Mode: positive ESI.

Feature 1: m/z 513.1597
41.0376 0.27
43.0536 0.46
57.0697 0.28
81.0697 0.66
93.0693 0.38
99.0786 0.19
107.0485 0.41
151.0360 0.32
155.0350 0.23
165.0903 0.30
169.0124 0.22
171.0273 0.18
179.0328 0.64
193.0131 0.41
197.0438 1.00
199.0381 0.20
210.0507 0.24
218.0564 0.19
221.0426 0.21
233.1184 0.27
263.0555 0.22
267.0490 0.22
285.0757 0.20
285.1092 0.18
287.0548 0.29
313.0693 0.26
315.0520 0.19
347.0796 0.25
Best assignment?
By mass alone: 93.0693 C7H9+, 81.0697 C6H9+, 57.0697 C4H9+, 43.0536 C3H7+. It comes off at 3.6 min.

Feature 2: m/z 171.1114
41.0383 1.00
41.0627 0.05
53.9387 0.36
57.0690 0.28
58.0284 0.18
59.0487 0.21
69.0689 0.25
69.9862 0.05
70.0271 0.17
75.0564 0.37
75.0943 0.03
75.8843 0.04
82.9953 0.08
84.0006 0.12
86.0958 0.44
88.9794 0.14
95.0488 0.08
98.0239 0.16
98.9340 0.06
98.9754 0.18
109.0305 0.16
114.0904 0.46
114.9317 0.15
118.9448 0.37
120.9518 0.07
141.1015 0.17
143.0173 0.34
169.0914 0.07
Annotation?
Precursor loses CH2O to 141.1015. By mass alone: 98.0239 C4H4NO2+, 95.0488 C6H7O+, 86.0958 C5H12N+, 69.0689 C5H9+, 59.0487 C3H7O+, 58.0284 C2H4NO+, 57.0690 C4H9+, 41.0383 C3H5+. It comes off at 3.1 min.

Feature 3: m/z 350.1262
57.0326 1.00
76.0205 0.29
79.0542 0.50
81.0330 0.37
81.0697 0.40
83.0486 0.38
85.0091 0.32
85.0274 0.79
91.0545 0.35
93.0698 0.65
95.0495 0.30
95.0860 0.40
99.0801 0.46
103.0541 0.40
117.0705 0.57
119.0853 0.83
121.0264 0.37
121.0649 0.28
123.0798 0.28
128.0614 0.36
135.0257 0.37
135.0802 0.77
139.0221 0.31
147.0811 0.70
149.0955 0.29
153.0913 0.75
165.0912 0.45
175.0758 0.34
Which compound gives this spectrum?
By mass alone: 165.0912 C10H13O2+, 153.0913 C9H13O2+, 135.0802 C9H11O+, 121.0649 C8H9O+, 119.0853 C9H11+, 103.0541 C8H7+, 99.0801 C6H11O+, 95.0860 C7H11+, 95.0495 C6H7O+, 93.0698 C7H9+, 91.0545 C7H7+, 85.0274 C4H5O2+, 81.0697 C6H9+, 79.0542 C6H7+, 57.0326 C3H5O+. Tentative formulas, best first: C17H21ClN3O3+ 0.20; C16H21N3O4P+ 0.10. It comes off at 3.0 min.

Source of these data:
Organism: Aspergillus section Flavi
Instrument: Agilent Quadrupole Time-of-Flight LC/MS
Material: agar culture plugs
Time: 7 days
Extract: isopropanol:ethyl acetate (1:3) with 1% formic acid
Medium: Czapek yeast agar (CYA)
Data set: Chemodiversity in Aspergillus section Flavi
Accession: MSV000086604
